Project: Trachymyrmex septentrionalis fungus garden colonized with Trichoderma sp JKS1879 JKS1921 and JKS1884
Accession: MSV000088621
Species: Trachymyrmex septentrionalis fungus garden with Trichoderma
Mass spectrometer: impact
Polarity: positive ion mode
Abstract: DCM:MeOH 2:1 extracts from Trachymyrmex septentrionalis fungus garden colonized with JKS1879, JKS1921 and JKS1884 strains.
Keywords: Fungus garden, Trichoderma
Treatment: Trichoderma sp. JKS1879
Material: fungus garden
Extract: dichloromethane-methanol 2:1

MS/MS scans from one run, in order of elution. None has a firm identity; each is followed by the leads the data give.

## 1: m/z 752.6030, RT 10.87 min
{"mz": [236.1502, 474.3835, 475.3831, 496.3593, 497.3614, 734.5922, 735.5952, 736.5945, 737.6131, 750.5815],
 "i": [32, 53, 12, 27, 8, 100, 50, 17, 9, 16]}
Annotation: Tentative composition C44H82NO8+. This spectrum alone may not be enough to confirm it. (p = 0.60).
Fragment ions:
  734.5922 = C44H80NO7+ (loss of H2O)
  475.3831 = C30H51O4+
  474.3835 = C26H52NO6+
  236.1502 = C10H22NO5+

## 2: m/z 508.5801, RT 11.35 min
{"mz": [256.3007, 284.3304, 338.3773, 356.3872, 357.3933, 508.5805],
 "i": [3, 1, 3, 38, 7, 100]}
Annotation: Tentative composition C35H74N+. This spectrum alone may not be enough to confirm it.

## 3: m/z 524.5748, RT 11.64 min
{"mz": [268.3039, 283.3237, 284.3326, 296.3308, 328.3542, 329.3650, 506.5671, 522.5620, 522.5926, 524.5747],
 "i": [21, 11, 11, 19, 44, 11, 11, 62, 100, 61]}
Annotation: Tentative composition C35H74NO+.

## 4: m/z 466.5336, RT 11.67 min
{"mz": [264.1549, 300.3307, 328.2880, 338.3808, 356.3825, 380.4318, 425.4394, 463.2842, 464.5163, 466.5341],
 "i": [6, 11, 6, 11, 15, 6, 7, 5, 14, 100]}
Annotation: Tentative composition C32H68N+.

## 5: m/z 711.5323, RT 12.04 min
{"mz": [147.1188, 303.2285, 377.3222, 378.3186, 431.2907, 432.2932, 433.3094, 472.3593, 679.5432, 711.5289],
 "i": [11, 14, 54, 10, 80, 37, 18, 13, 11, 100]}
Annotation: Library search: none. No formula scored well. Fragments with one fitting formula: 147.1188 C11H15+.
